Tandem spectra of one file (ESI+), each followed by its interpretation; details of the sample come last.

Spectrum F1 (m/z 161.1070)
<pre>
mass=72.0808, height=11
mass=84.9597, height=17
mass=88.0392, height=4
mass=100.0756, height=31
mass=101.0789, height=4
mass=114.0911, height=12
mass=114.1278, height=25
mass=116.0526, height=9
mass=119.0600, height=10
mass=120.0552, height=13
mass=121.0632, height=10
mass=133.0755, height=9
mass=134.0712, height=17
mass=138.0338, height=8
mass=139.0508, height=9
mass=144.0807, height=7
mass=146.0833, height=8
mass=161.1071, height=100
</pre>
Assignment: Tentative composition C10H13N2+. The call may need more than this one scan. Eluted at 7.0 min.

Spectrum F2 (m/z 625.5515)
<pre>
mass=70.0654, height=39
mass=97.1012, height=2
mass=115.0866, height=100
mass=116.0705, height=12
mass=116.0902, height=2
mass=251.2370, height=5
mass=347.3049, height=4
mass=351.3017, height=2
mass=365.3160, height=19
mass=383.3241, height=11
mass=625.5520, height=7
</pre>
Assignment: C37H73N2O5+; most likely C37H72N2O5 as [M+H]+. No structure assigned. Likely class: Carboxylic acids and derivatives. Confidence 0.99. Eluted at 7.1 min.
Possible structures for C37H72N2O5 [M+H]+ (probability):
- Ornithine-containing lipid, CC(C)CCCCCCCCCCCC(=O)OC(CCCCCCCCCCCC(C)C)CC(=O)NC(CCCN)C(=O)O (0.19)
- CCCCCCCCCCCCCCC(CC(=O)NC(CCCN)C(=O)O)OC(=O)CCCCCCCCCCCC(C)C (in silico) (0.05)
- something else (0.76)
Peak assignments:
- 625.5520 C37H73N2O5+ precursor
- 365.3160 C22H41N2O2+
- 251.2370 C17H31O+
- 116.0705 C5H10NO2+
- 115.0866 C5H11N2O+
- 70.0654 C4H8N+

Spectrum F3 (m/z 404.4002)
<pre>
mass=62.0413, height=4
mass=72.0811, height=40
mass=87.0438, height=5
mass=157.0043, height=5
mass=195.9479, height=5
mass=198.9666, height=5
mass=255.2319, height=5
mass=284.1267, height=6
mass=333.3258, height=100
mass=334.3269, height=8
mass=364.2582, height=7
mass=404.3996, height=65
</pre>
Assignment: Fragments with one fitting formula: 72.0811 C4H10N+. Candidate ion formulas, none certain: C26H50N3+ 0.29. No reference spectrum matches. Eluted at 7.2 min.

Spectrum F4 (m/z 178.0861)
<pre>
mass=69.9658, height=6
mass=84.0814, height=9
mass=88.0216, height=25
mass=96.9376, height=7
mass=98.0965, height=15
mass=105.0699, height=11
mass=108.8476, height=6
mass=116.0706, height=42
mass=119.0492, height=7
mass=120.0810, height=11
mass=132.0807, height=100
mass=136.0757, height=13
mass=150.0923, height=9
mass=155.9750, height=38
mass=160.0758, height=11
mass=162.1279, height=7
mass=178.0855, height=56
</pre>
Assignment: C10H12NO2+; most likely C10H11NO2 as [M+H]+. No structure assigned. Confidence 0.72. Eluted at 7.5 min.
Peak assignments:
- 178.0855 C10H12NO2+ precursor
- 160.0758 C10H10NO+ (loss of H2O)
- 150.0923 C9H12NO+ (loss of CO)
- 136.0757 C8H10NO+ (loss of C2H2O)
- 132.0807 C9H10N+ (loss of CH2O2)
- 120.0810 C8H10N+ (loss of C2H2O2)
- 119.0492 C8H7O+ (loss of C2H5NO)
- 105.0699 C8H9+ (loss of C2H3NO2)

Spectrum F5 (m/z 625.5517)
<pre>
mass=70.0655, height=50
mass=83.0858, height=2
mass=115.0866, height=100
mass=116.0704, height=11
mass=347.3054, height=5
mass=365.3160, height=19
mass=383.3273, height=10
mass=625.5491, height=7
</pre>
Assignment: C37H73N2O5+; most likely C37H72N2O5 as [M+H]+. No structure assigned. Confidence 1.00. Eluted at 7.6 min.
Possible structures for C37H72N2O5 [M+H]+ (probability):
- Ornithine-containing lipid, CC(C)CCCCCCCCCCCC(=O)OC(CCCCCCCCCCCC(C)C)CC(=O)NC(CCCN)C(=O)O (0.19)
- CCCCCCCCCCCCCCC(CC(=O)NC(CCCN)C(=O)O)OC(=O)CCCCCCCCCCCC(C)C (in silico) (0.05)
- something else (0.76)
Peak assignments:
- 625.5491 C37H73N2O5+ precursor
- 383.3273 C22H43N2O3+
- 365.3160 C22H41N2O2+
- 116.0704 C5H10NO2+
- 115.0866 C5H11N2O+
- 70.0655 C4H8N+

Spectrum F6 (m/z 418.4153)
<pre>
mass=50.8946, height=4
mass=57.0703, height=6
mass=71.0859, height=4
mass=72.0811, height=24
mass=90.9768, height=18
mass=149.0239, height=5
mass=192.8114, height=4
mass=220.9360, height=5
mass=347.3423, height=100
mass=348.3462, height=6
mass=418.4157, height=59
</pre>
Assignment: Tentative composition C27H52N3+. Confidence 0.84. Eluted at 7.6 min.
Peak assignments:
- 418.4157 C27H52N3+ precursor
- 347.3423 C23H43N2+ (loss of C4H9N)
- 72.0811 C4H10N+
- 71.0859 C5H11+
- 57.0703 C4H9+

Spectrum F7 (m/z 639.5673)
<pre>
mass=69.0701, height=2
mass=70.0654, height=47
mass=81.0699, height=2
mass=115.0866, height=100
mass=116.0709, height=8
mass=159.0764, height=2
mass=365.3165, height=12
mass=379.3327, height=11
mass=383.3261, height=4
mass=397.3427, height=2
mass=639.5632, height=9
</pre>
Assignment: Tentatively 5-amino-2-(7-henicosanoyloxydodecanoylamino)pentanoic acid, CCCCCCCCCCCCCCCCCCCCC(=O)OC(CCCCC)CCCCCC(=O)NC(CCCN)C(=O)O or a related isomer (C38H74N2O5, [M+H]+). Likely class: Carboxylic acids and derivatives. Confidence 0.52. Eluted at 8.0 min.
Peak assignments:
- 639.5632 C38H75N2O5+ precursor
- 383.3261 C22H43N2O3+
- 379.3327 C23H43N2O2+
- 365.3165 C22H41N2O2+
- 116.0709 C5H10NO2+
- 115.0866 C5H11N2O+
- 70.0654 C4H8N+

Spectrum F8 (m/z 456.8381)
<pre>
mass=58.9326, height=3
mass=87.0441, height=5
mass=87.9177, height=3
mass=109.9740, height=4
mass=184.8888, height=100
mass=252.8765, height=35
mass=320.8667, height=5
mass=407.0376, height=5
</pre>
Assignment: Reads as inorganic or metal-containing ion. Confidence 0.80. Eluted at 8.2 min.

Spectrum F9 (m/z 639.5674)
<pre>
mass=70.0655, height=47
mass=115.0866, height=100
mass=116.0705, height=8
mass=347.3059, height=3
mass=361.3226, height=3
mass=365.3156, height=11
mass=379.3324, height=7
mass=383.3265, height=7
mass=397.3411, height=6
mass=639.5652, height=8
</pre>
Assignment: C38H75N2O5+; most likely C38H74N2O5 as [M+H]+. No structure assigned. Confidence 0.96. Eluted at 8.5 min.
Possible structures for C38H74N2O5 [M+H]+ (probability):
- CCCCCCCCCCCCCCCCC(=O)OC(CCCCCCCCCCCCC)CC(=O)NC(CCCN)C(=O)O (in silico) (0.08)
- CCCCCCCCCCCCCCCCC(=O)OC(CCCCCCCC)CCCCCCC(=O)NC(CCCN)C(=O)O (0.03)
- CC(C)CCCCCCCCCCCCCC(=O)OC(CCCCCCCCCCC(C)C)CC(=O)NC(CCCN)C(=O)O (in silico) (0.03)
- something else (0.86)
Peak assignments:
- 639.5652 C38H75N2O5+ precursor
- 397.3411 C23H45N2O3+
- 383.3265 C22H43N2O3+
- 379.3324 C23H43N2O2+
- 365.3156 C22H41N2O2+
- 116.0705 C5H10NO2+
- 115.0866 C5H11N2O+
- 70.0655 C4H8N+

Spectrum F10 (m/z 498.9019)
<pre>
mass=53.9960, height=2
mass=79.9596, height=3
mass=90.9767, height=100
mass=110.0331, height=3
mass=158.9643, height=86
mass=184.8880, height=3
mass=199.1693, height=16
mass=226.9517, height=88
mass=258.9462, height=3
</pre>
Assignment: Probably not a sample metabolite as such: salt cluster ion, C7H3O10F6Na6+. Confidence 0.96. Eluted at 8.7 min.

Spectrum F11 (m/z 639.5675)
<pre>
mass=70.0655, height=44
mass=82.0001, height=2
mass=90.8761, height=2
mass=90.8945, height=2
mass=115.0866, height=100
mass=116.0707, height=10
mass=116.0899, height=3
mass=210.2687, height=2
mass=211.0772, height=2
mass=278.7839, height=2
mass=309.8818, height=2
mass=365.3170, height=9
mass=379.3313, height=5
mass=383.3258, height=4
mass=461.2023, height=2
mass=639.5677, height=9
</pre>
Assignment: C38H75N2O5+; most likely C38H74N2O5 as [M+H]+. No structure assigned. Likely class: Carboxylic acids and derivatives. Confidence 0.96. Eluted at 9.0 min.
Possible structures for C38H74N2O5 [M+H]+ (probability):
- CCCCCCCCCCCCCCCCC(=O)OC(CCCCCCCCCCCCC)CC(=O)NC(CCCN)C(=O)O (in silico) (0.08)
- CCCCCCCCCCCCCCCCC(=O)OC(CCCCCCCC)CCCCCCC(=O)NC(CCCN)C(=O)O (0.03)
- CC(C)CCCCCCCCCCCCCC(=O)OC(CCCCCCCCCCC(C)C)CC(=O)NC(CCCN)C(=O)O (in silico) (0.03)
- something else (0.86)
Peak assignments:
- 639.5677 C38H75N2O5+ precursor
- 383.3258 C22H43N2O3+
- 379.3313 C23H43N2O2+
- 365.3170 C22H41N2O2+
- 116.0707 C5H10NO2+
- 115.0866 C5H11N2O+
- 70.0655 C4H8N+

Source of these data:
Instrument: Q Exactive
Study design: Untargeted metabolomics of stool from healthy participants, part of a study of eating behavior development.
Method: C18 RP-UHPLC, Q Exactive, positive mode
Run type: blank
Title: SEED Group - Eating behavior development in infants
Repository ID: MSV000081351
